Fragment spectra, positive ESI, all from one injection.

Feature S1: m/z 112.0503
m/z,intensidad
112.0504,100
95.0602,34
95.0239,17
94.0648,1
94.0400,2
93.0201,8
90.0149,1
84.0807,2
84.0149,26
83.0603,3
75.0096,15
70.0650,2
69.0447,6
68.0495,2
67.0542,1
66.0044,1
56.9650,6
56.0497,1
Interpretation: Composition C4H6N3O+; not identified further. Elutes at 0.3 min.

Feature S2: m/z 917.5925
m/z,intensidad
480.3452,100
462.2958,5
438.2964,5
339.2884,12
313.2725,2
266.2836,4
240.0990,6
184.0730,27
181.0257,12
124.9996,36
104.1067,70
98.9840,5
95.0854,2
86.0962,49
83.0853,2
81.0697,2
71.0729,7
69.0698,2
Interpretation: Small ions: 104.1067 C5H14NO+, 86.0962 C5H12N+. Possible markers: 104.1067 (choline). Elutes at 3.0 min.

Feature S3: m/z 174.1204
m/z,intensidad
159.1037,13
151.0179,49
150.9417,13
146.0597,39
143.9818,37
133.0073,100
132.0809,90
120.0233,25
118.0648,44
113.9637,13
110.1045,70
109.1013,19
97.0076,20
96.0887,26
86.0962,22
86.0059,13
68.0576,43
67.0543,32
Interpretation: Losses from the precursor: CH2O2 + H2O to 110.1045. Elutes at 1.9 min.

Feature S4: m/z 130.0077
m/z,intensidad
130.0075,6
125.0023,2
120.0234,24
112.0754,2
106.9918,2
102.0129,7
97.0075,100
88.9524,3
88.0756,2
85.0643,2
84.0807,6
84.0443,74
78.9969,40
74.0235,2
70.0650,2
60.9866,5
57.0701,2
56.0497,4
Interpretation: Reads as aluminium adduct ion (AlC3H5NO3+). Elutes at 1.7 min.

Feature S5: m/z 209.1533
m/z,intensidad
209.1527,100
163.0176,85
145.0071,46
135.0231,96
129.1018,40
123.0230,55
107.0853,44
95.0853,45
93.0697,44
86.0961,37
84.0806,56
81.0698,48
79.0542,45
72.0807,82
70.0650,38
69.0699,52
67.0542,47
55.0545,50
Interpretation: Small ions: 107.0853 C8H11+, 95.0853 C7H11+, 93.0697 C7H9+, 86.0961 C5H12N+, 81.0698 C6H9+, 79.0542 C6H7+, 72.0807 C4H10N+, 69.0699 C5H9+, 67.0542 C5H7+, 55.0545 C4H7+. Possible markers: 86.0961 (leucine or isoleucine immonium). Elutes at 1.2 min.

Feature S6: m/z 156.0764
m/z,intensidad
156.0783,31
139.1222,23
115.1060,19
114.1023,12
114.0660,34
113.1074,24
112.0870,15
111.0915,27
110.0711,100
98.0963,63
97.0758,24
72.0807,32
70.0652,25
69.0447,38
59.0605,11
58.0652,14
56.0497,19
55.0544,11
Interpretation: [M+H]+ of C6H9N3O2; best candidate, uncertain: histidine, NC(Cc1c[nH]cn1)C(=O)O. Elutes at 3.7 min.
Annotated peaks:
- m/z 55.0544 C4H7+
- m/z 56.0497 C3H6N+
- m/z 58.0652 C3H8N+ (C3H2N2O2 lost)
- m/z 59.0605 C2H7N2+ (C4H3NO2 lost)
- m/z 69.0447 C3H5N2+ (C3H5NO2 lost)
- m/z 70.0652 C4H8N+ (C2H2N2O2 lost)
- m/z 72.0807 C4H10N+ (C2N2O2 lost)
- m/z 97.0758 C5H9N2+ (CHNO2 lost)
- m/z 110.0711 C5H8N3+ (CH2O2 lost)
- m/z 112.0870 C5H10N3+ (CO2 lost)
- m/z 114.0660 C4H8N3O+ (C2H2O lost)
- m/z 156.0783 C6H10N3O2+ precursor
Structure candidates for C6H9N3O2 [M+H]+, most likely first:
- histidine, NC(Cc1c[nH]cn1)C(=O)O: 0.70
- something else: 0.30

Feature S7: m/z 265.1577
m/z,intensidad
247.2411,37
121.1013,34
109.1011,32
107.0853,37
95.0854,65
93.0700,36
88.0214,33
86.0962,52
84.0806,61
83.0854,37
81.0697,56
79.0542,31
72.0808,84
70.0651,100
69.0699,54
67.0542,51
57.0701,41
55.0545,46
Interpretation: Small ions: 121.1013 C9H13+, 109.1011 C8H13+, 107.0853 C8H11+, 95.0854 C7H11+, 93.0700 C7H9+, 86.0962 C5H12N+, 84.0806 C5H10N+, 83.0854 C6H11+, 81.0697 C6H9+, 79.0542 C6H7+, 72.0808 C4H10N+, 70.0651 C4H8N+, 69.0699 C5H9+, 67.0542 C5H7+, 57.0701 C4H9+, 55.0545 C4H7+. Possible markers: 86.0962 (leucine or isoleucine immonium), 84.0806 (lysine or pipecolate immonium), 70.0651 (proline immonium). Elutes at 0.8 min.

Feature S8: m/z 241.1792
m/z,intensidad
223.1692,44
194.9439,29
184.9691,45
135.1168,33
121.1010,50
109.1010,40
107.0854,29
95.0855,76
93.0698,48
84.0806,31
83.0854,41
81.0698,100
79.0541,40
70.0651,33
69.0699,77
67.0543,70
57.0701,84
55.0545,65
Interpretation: Losses from the precursor: H2O to 223.1692. Small ions: 135.1168 C10H15+, 121.1010 C9H13+, 109.1010 C8H13+, 107.0854 C8H11+, 95.0855 C7H11+, 93.0698 C7H9+, 83.0854 C6H11+, 81.0698 C6H9+, 79.0541 C6H7+, 69.0699 C5H9+, 67.0543 C5H7+, 57.0701 C4H9+, 55.0545 C4H7+. Elutes at 1.4 min.

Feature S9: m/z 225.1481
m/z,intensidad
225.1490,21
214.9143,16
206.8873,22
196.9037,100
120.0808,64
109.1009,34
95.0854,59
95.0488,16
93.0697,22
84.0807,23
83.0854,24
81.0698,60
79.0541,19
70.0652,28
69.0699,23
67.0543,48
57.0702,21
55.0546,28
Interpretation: Small ions: 109.1009 C8H13+, 95.0854 C7H11+, 95.0488 C6H7O+, 93.0697 C7H9+, 83.0854 C6H11+, 81.0698 C6H9+, 79.0541 C6H7+, 69.0699 C5H9+, 67.0543 C5H7+, 57.0702 C4H9+, 55.0546 C4H7+. Elutes at 1.6 min.

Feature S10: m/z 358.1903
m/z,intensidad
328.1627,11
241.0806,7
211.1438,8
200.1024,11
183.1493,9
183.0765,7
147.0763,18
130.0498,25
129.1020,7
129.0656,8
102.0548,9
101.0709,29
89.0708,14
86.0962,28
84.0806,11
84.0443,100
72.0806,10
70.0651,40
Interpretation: Small ions: 147.0763 C5H11N2O3+, 130.0498 C5H8NO3+, 129.1020 C6H13N2O+, 129.0656 C5H9N2O2+, 102.0548 C4H8NO2+, 101.0709 C4H9N2O+, 89.0708 C3H9N2O+, 86.0962 C5H12N+, 84.0806 C5H10N+, 84.0443 C4H6NO+, 72.0806 C4H10N+, 70.0651 C4H8N+. Possible markers: 86.0962 (leucine or isoleucine immonium), 84.0443 (glutamate or glutamine fragment), 70.0651 (proline immonium). Candidate ion formulas, none certain: C15H28N5O3S+ (score 0.15, explains 92%). Elutes at 1.0 min.

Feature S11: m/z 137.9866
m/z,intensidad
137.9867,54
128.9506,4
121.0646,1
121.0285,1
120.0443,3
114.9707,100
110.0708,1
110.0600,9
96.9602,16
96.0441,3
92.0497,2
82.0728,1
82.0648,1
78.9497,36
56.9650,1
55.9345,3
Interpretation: Reads as iron adduct ion (FeC4H6N2+). Elutes at 1.7 min.

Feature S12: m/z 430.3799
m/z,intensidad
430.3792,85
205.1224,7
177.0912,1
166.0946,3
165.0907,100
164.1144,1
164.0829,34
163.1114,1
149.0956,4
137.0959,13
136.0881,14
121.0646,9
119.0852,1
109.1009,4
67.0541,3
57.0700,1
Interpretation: Small ions: 137.0959 C9H13O+, 121.0646 C8H9O+. Candidate ion formulas, none certain: C25H53NO2P+ (score 0.20, explains 93%). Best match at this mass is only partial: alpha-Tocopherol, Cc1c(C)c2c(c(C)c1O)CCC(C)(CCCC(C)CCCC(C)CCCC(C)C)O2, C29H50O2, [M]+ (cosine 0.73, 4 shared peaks). Elutes at 4.0 min.

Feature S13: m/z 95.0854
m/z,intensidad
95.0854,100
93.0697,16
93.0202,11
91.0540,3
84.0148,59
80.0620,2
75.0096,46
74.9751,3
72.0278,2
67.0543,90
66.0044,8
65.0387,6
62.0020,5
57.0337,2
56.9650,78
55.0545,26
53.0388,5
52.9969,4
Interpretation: Composition C7H11+; not identified further. Elutes at 1.9 min.

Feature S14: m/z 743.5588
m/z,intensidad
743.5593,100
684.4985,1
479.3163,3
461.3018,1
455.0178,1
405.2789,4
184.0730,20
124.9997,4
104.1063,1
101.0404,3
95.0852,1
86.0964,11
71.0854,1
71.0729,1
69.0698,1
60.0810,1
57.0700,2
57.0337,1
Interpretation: Small ions: 86.0964 C5H12N+, 57.0700 C4H9+, 57.0337 C3H5O+. Elutes at 3.2 min.

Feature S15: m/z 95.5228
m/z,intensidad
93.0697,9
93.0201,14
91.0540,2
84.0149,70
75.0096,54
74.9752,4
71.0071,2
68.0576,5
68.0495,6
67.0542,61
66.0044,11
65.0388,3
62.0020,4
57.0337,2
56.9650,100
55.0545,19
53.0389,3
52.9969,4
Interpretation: No annotation. Elutes at 1.3 min.

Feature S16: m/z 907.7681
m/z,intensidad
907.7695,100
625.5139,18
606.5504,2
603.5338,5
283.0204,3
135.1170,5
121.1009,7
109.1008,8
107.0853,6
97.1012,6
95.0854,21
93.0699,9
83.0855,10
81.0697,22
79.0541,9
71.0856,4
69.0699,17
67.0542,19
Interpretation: C57H104NaO6+; most likely C57H104O6 as [M+Na]+. No structure assigned. Likely class: Glycerolipids. Elutes at 3.9 min.
Annotated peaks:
- m/z 67.0542 C5H7+
- m/z 69.0699 C5H9+
- m/z 71.0856 C5H11+
- m/z 79.0541 C6H7+
- m/z 81.0697 C6H9+
- m/z 83.0855 C6H11+
- m/z 93.0699 C7H9+
- m/z 95.0854 C7H11+
- m/z 97.1012 C7H13+
- m/z 107.0853 C8H11+
- m/z 109.1008 C8H13+
- m/z 121.1009 C9H13+
- m/z 135.1170 C10H15+
- m/z 603.5338 C39H71O4+
- m/z 625.5139 C39H70NaO4+
- m/z 907.7695 C57H104NaO6+ precursor

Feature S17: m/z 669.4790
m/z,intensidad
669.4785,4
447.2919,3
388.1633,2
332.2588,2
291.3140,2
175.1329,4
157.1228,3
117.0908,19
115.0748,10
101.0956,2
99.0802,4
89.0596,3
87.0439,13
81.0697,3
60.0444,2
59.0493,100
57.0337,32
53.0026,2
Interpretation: Small ions: 117.0908 C6H13O2+, 87.0439 C4H7O2+, 59.0493 C3H7O+, 57.0337 C3H5O+. Elutes at 3.8 min.

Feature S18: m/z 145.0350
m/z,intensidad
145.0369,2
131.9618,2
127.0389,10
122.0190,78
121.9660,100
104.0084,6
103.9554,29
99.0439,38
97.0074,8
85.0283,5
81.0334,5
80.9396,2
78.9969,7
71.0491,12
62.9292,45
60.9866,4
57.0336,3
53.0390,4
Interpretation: Small ions: 99.0439 C5H7O2+, 85.0283 C4H5O2+, 71.0491 C4H7O+. Elutes at 2.0 min.

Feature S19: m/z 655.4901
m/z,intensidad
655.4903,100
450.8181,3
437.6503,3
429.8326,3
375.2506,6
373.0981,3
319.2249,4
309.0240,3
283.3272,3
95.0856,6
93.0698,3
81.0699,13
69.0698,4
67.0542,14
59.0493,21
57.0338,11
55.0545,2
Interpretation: Small ions: 95.0856 C7H11+, 93.0698 C7H9+, 81.0699 C6H9+, 69.0698 C5H9+, 67.0542 C5H7+, 59.0493 C3H7O+, 57.0338 C3H5O+, 55.0545 C4H7+. Candidate ion formulas, none certain: C39H68NaO6+ (score 0.17, explains 73%). Elutes at 3.7 min.

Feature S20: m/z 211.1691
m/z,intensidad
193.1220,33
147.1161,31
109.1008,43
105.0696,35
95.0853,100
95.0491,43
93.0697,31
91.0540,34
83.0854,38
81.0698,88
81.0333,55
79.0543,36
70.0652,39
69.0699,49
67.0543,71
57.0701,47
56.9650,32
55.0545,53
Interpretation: Small ions: 109.1008 C8H13+, 95.0853 C7H11+, 95.0491 C6H7O+, 93.0697 C7H9+, 83.0854 C6H11+, 81.0698 C6H9+, 81.0333 C5H5O+, 79.0543 C6H7+, 69.0699 C5H9+, 67.0543 C5H7+, 57.0701 C4H9+, 55.0545 C4H7+. Elutes at 1.5 min.

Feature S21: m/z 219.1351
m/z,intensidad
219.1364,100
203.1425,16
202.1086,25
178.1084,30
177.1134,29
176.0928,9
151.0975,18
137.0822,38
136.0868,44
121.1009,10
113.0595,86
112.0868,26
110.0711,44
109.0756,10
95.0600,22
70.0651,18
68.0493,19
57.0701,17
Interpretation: The ion at 110.0711 would be the monomer if this is a proton-bound dimer. Losses from the precursor: NH3 to 202.1086. Small ions: 151.0975 C7H11N4+, 137.0822 C6H9N4+, 136.0868 C7H10N3+, 121.1009 C9H13+, 113.0595 C6H9O2+, 112.0868 C5H10N3+, 110.0711 C5H8N3+, 70.0651 C4H8N+, 68.0493 C4H6N+, 57.0701 C4H9+. Possible markers: 110.0711 (histidine immonium), 70.0651 (proline immonium). Elutes at 4.4 min.

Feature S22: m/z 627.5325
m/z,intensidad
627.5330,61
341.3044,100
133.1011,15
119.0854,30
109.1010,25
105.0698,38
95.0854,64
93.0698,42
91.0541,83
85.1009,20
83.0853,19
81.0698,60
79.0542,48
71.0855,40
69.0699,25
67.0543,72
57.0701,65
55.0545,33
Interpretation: Best ion formula, uncertain: C41H71O4+. Elutes at 3.5 min.
Annotated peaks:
- m/z 55.0545 C4H7+
- m/z 57.0701 C4H9+
- m/z 67.0543 C5H7+
- m/z 69.0699 C5H9+
- m/z 71.0855 C5H11+
- m/z 79.0542 C6H7+
- m/z 81.0698 C6H9+
- m/z 83.0853 C6H11+
- m/z 85.1009 C6H13+
- m/z 91.0541 C7H7+
- m/z 93.0698 C7H9+
- m/z 95.0854 C7H11+
- m/z 105.0698 C8H9+
- m/z 109.1010 C8H13+
- m/z 119.0854 C9H11+
- m/z 133.1011 C10H13+
- m/z 341.3044 C21H41O3+
- m/z 627.5330 C41H71O4+ precursor

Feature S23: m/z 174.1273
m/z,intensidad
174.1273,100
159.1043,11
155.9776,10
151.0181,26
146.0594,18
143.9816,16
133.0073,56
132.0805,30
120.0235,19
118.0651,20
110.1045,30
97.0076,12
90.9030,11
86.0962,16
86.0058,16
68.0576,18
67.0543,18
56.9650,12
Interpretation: Best ion formula, uncertain: C12H16N+. Some main peaks are unassigned, so the spectrum may be mixed. Elutes at 1.0 min.

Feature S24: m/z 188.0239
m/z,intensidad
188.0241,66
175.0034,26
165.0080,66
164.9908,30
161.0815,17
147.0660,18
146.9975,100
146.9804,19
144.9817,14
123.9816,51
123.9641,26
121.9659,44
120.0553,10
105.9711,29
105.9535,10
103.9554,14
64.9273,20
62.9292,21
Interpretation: Reads as iron adduct ion (FeC5H12N2O2+). Elutes at 4.1 min.

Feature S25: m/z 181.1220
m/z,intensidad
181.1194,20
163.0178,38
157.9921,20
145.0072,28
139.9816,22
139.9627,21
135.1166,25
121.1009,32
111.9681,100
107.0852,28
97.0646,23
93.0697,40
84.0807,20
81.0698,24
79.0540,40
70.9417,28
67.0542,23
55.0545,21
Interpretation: Losses from the precursor: CH2O2 to 135.1166, C2H4O2 to 121.1009. Small ions: 135.1166 C10H15+, 121.1009 C9H13+, 107.0852 C8H11+, 97.0646 C6H9O+, 93.0697 C7H9+, 81.0698 C6H9+, 79.0540 C6H7+, 67.0542 C5H7+, 55.0545 C4H7+. Elutes at 0.8 min.

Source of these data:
MS platform: Q Exactive
Run type: pooled QC
Method: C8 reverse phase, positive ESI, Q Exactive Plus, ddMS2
Study: Mice GIMap Stomach Positive
Accession: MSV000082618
